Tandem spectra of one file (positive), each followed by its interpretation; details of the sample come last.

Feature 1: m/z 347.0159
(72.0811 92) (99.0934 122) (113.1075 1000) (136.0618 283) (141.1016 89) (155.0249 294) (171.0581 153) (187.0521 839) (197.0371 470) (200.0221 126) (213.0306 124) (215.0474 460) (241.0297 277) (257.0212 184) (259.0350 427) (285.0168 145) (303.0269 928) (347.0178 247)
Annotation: Mass differences fit CO2 to 303.0269. Small ions: 113.1075 C6H13N2+, 72.0811 C4H10N+. Formula candidates: C9H14N2NaO7P2+ 0.10. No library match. Elutes at 2490 s.

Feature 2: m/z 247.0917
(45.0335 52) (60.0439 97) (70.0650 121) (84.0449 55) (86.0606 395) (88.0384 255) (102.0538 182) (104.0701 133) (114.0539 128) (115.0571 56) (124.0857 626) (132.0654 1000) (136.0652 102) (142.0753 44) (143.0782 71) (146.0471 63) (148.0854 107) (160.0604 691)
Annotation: Ion C9H15N2O6+, likely [M+H]+ of C9H14N2O6; structure open. Class: Carboxylic acids and derivatives. Elutes at 2497 s.
Annotated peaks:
m/z 45.0335 C2H5O+
m/z 60.0439 C2H6NO+
m/z 70.0650 C4H8N+
m/z 84.0449 C4H6NO+
m/z 86.0606 C4H8NO+
m/z 88.0384 C3H6NO2+
m/z 102.0538 C4H8NO2+
m/z 104.0701 C4H10NO2+
m/z 114.0539 C5H8NO2+
m/z 132.0654 C5H10NO3+
m/z 160.0604 C6H10NO4+
Chance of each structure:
O=C(O)CN(CO)CCN(CC(=O)O)CC(=O)O as [M+H-H2O]+ 0.17
O=C(O)CN(CCN1COC(=O)C1)CC(=O)O as [M+H]+ (in silico) 0.11
C=[N+](CCN(CC(=O)O)CC(=O)O)CC(=O)O as [M]+ 0.04
something else 0.68

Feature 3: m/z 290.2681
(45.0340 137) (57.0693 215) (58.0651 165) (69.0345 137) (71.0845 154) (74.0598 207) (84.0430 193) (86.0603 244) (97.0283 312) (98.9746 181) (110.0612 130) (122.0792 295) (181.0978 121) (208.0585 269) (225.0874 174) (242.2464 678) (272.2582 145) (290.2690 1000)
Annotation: Best ion formula, uncertain: C16H36NO3+. Elutes at 2500 s.

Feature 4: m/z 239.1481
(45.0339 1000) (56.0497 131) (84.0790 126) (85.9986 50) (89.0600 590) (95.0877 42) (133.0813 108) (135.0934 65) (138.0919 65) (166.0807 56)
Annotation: Small ions: 89.0600 C4H9O2+, 56.0497 C3H6N+, 45.0339 C2H5O+. Often a marker: 89.0600 (polyethylene glycol unit); isomers are possible. Formula: undetermined. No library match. Elutes at 2502 s.

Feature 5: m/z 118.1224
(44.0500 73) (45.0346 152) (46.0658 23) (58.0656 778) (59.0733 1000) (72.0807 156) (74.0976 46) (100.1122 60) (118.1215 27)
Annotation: Likely N,N-Diethylethanolamine, CCN(CC)CCO (C6H15NO, [M+H]+). Class: Organonitrogen compounds. Elutes at 2503 s.
Annotated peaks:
m/z 44.0500 C2H6N+
m/z 58.0656 C3H8N+
m/z 72.0807 C4H10N+
m/z 100.1122 C6H14N+
m/z 118.1215 precursor
Chance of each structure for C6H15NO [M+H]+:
N,N-Diethylethanolamine, CCN(CC)CCO 0.80
something else 0.20

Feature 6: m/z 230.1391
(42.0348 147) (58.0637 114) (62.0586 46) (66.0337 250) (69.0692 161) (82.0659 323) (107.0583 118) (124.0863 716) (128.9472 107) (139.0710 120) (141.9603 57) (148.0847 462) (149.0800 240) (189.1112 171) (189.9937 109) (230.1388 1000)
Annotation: Composition C12H16N5+; not identified further. Class: Diazines. This scan alone may not settle the call. Elutes at 2504 s.
Annotated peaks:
m/z 42.0348 C2H4N+
m/z 66.0337 C4H4N+
m/z 69.0692 C5H9+
m/z 82.0659 C5H8N+
m/z 124.0863 C6H10N3+
m/z 230.1388 precursor

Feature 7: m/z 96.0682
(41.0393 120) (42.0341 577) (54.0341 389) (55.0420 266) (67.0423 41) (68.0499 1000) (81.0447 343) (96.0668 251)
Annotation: Small ions: 81.0447 C4H5N2+, 68.0499 C4H6N+, 54.0341 C3H4N+, 42.0341 C2H4N+, 41.0393 C3H5+. Formula: undetermined. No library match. Elutes at 2506 s.

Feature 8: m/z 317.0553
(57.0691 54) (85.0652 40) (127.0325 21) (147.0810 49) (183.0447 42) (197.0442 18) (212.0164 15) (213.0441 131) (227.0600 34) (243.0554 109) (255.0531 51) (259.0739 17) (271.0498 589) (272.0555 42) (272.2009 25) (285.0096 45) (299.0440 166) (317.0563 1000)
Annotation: Mass differences fit H2O to 299.0440, CH2O2 to 271.0498, C2H2O3 to 243.0554. Small ions: 85.0652 C5H9O+, 57.0691 C4H9+. Formula candidates: C10H13N4O6S+ 0.18. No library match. Elutes at 2508 s.

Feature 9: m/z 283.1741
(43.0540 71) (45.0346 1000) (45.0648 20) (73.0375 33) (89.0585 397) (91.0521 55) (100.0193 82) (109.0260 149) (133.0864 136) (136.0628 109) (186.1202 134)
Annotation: Likely Hexaethylene glycol, OCCOCCOCCOCCOCCOCCO (C12H26O7, [M+H]+). Class: Organooxygen compounds. This scan alone may not settle the call. Elutes at 2512 s.
Annotated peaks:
m/z 43.0540 C3H7+
m/z 45.0346 C2H5O+
m/z 89.0585 C4H9O2+ (*CCOCCO)
m/z 133.0864 C6H13O3+ (*CCOCCOCCO)
Chance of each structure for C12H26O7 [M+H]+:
Hexaethylene glycol, OCCOCCOCCOCCOCCOCCO 0.81
something else 0.19

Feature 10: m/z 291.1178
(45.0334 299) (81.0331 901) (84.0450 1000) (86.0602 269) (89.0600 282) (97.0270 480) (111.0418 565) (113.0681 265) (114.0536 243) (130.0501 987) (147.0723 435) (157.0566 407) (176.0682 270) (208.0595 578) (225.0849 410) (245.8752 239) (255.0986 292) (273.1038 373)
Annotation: Best ion formula, uncertain: C11H19N2O7+. Class: Carboxylic acids and derivatives. Elutes at 2512 s.
Annotated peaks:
m/z 45.0334 C2H5O+
m/z 81.0331 C5H5O+
m/z 84.0450 C4H6NO+
m/z 86.0602 C4H8NO+
m/z 89.0600 C4H9O2+
m/z 130.0501 C5H8NO3+
m/z 208.0595 C10H10NO4+
m/z 255.0986 C11H15N2O5+

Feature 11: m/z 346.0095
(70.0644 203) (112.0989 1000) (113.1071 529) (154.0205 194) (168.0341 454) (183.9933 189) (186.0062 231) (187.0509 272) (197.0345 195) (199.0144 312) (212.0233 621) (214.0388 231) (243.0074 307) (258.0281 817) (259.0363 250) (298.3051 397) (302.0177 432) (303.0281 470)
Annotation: Small ions: 113.1071 C6H13N2+, 70.0644 C4H8N+. Often a marker: 70.0644 (proline immonium); isomers are possible. Formula: undetermined. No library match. Elutes at 2514 s.

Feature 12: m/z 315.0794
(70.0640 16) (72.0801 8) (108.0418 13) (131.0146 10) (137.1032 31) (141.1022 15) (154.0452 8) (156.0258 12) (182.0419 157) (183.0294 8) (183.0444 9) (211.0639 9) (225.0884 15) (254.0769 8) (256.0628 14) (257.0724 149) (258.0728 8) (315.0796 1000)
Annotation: [M+Na]+ of C10H16N2O8; best candidate, uncertain: EDTA, O=C(O)CN(CCN(CC(=O)O)CC(=O)O)CC(=O)O. Class: Carboxylic acids and derivatives. Elutes at 2520 s.
Annotated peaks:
m/z 70.0640 C4H8N+
m/z 72.0801 C4H10N+
m/z 108.0418 C4H7NNaO+
m/z 141.1022 C7H13N2O+
m/z 156.0258 C4H7NNaO4+
m/z 182.0419 C6H9NNaO4+
m/z 183.0294 C8H7O5+
m/z 257.0724 C8H14N2NaO6+
m/z 315.0796 precursor
Chance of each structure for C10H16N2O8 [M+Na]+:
EDTA, O=C(O)CN(CCN(CC(=O)O)CC(=O)O)CC(=O)O 0.59
CC(=O)ON(CCN(CC(=O)O)CC(=O)O)CC(=O)O 0.03
something else 0.38

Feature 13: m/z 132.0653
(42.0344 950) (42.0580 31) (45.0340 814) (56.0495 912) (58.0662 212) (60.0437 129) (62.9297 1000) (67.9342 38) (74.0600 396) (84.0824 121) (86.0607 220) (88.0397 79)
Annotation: Ion C5H10NO3+, likely [M+H]+ of C5H9NO3; structure open. Elutes at 2520 s.
Annotated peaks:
m/z 42.0344 C2H4N+
m/z 45.0340 C2H5O+
m/z 56.0495 C3H6N+
m/z 58.0662 C3H8N+
m/z 60.0437 C2H6NO+
m/z 74.0600 C3H8NO+
m/z 86.0607 C4H8NO+
m/z 88.0397 C3H6NO2+

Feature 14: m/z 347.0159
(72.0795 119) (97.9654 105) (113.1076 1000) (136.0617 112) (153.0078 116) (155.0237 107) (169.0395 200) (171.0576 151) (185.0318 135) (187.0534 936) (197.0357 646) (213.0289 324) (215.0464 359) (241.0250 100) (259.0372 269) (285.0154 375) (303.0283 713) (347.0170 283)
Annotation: Mass differences fit CO2 to 303.0283. Small ions: 113.1076 C6H13N2+. Formula: undetermined. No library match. Elutes at 2523 s.

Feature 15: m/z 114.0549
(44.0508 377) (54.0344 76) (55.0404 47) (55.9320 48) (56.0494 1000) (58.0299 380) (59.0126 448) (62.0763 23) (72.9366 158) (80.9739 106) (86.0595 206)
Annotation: Composition C5H8NO2+; not identified further. This scan alone may not settle the call. Elutes at 2529 s.
Annotated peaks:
m/z 54.0344 C3H4N+
m/z 56.0494 C3H6N+
m/z 59.0126 C2H3O2+
m/z 86.0595 C4H8NO+
Chance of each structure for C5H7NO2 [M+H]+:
Acetic acid, 2-(prop-2-ynylamino)-, C#CCNCC(=O)O 0.22
2,5-Dihydro-1H-pyrrole-2-carboxylic acid, O=C(O)C1C=CCN1 0.05
N-Methylsuccinimide, CN1C(=O)CCC1=O 0.03
something else 0.70

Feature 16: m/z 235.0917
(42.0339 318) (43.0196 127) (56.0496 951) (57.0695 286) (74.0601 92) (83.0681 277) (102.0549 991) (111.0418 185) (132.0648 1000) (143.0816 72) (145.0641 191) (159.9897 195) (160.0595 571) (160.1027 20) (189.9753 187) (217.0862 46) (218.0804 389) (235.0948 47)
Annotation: [M+H]+ of C8H14N2O6; best candidate, uncertain: Ethylenediaminetriacetic acid, O=C(O)CNCCN(CC(=O)O)CC(=O)O. Class: Carboxylic acids and derivatives. Elutes at 2531 s.
Annotated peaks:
m/z 42.0339 C2H4N+
m/z 56.0496 C3H6N+
m/z 57.0695 C4H9+
m/z 74.0601 C3H8NO+
m/z 102.0549 C4H8NO2+
m/z 132.0648 C5H10NO3+
m/z 143.0816 C6H11N2O2+
m/z 160.0595 C6H10NO4+
m/z 235.0948 precursor
Chance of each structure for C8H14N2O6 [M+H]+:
Ethylenediaminetriacetic acid, O=C(O)CNCCN(CC(=O)O)CC(=O)O 0.66
NCC(=O)OCCN(CC(=O)O)CC(=O)O 0.03
something else 0.31

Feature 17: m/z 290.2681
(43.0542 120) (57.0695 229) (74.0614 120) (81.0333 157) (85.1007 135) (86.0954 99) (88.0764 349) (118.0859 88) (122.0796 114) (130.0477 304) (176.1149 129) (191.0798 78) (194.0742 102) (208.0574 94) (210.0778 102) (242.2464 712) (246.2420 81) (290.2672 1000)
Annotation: Best ion formula, uncertain: C16H36NO3+. Elutes at 2535 s.
Annotated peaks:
m/z 43.0542 C3H7+
m/z 57.0695 C4H9+
m/z 81.0333 C5H5O+
m/z 85.1007 C6H13+
m/z 86.0954 C5H12N+
m/z 88.0764 C4H10NO+
m/z 118.0859 C5H12NO2+
m/z 242.2464 C15H32NO+
m/z 246.2420 C14H32NO2+
m/z 290.2672 precursor
Chance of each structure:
16-hydroxypalmitic acid, O=C(O)CCCCCCCCCCCCCCCO as [M+NH4]+ 0.26
hydroxyhexadecanoate, CCCCCCCCCCCCCCC(O)C(=O)O as [M+NH4]+ 0.06
N,N-bis(2-hydroxyethyl)dodecan-1-amine oxide, CCCCCCCCCCCC[N+]([O-])(CCO)CCO as [M+H]+ 0.03
something else 0.65

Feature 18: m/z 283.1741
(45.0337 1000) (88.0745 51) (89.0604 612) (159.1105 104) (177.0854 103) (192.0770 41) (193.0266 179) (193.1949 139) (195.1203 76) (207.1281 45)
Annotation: [M+H]+ of C12H26O7; best candidate, uncertain: Hexaethylene glycol, OCCOCCOCCOCCOCCOCCO. The call may need more than this one scan. Elutes at 2537 s.
Annotated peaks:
m/z 45.0337 C2H5O+
m/z 89.0604 C4H9O2+
Chance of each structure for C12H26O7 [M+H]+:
Hexaethylene glycol, OCCOCCOCCOCCOCCOCCO 0.62
something else 0.38

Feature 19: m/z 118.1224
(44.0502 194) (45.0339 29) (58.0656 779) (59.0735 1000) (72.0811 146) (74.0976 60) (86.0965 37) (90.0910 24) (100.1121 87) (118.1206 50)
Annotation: Likely N,N-Diethylethanolamine, CCN(CC)CCO (C6H15NO, [M+H]+). Class: Organonitrogen compounds. Elutes at 2538 s.
Annotated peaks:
m/z 44.0502 C2H6N+
m/z 58.0656 C3H8N+
m/z 72.0811 C4H10N+
m/z 100.1121 C6H14N+
Chance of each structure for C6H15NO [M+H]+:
N,N-Diethylethanolamine, CCN(CC)CCO 0.80
something else 0.20

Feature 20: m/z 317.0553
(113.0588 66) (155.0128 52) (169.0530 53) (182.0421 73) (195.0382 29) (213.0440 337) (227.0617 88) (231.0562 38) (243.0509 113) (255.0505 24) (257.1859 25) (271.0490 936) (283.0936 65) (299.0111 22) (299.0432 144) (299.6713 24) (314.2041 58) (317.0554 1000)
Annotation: Mass differences fit CH2O2 to 271.0490. Formula candidates: C10H13N4O6S+ 0.15. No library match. Elutes at 2543 s.

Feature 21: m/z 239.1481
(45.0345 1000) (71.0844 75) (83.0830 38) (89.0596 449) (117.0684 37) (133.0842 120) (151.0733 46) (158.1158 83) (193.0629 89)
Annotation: Likely pentaethylene glycol, OCCOCCOCCOCCOCCO or a close isomer (C10H22O6, [M+H]+). Class: Organooxygen compounds. Elutes at 2543 s.
Annotated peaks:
m/z 45.0345 C2H5O+
m/z 71.0844 C5H11+
m/z 89.0596 C4H9O2+
Chance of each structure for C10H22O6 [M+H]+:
pentaethylene glycol, OCCOCCOCCOCCOCCO 0.37
something else 0.63

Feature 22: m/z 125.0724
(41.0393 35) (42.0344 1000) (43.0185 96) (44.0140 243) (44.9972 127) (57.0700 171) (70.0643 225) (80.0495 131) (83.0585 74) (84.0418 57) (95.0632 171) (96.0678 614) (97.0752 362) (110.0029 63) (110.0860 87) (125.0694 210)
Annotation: Ion C6H9N2O+, likely [M+H]+ of C6H8N2O; structure open. Elutes at 2544 s.
Annotated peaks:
m/z 42.0344 C2H4N+
m/z 43.0185 C2H3O+
m/z 44.0140 CH2NO+
m/z 57.0700 C4H9+
m/z 70.0643 C4H8N+
m/z 80.0495 C5H6N+
m/z 97.0752 C5H9N2+
m/z 125.0694 precursor
Chance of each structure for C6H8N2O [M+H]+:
2-(3-methylimidazol-4-yl)acetaldehyde, Cn1cncc1CC=O 0.13
Cn1cnc(CC=O)c1 0.09
something else 0.78

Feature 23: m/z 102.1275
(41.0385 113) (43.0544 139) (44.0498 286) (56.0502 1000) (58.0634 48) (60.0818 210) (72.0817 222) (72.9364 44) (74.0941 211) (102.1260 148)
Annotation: Ion C6H16N+, likely [M+H]+ of C6H15N; structure open. Elutes at 2545 s.

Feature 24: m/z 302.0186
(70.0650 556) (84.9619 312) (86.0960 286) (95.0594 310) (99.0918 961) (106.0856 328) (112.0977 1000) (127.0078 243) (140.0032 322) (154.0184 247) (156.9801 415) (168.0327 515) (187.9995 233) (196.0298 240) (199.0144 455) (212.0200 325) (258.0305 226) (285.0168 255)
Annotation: Mass differences fit CO2 to 258.0305. Small ions: 99.0918 C5H11N2+, 86.0960 C5H12N+, 70.0650 C4H8N+. Often a marker: 86.0960 (leucine or isoleucine immonium), 70.0650 (proline immonium); isomers are possible. Formula: undetermined. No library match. Elutes at 2547 s.

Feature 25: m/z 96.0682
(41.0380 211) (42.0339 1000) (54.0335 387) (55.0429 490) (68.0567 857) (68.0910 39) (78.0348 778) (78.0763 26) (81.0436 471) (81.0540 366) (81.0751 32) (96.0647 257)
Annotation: Small ions: 54.0335 C3H4N+, 42.0339 C2H4N+, 41.0380 C3H5+. Formula: undetermined. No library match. Elutes at 2549 s.

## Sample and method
Source: Homo sapiens
Acquired on: 6545 Q-TOF LC/MS
Dose: 10 uL injection
Title: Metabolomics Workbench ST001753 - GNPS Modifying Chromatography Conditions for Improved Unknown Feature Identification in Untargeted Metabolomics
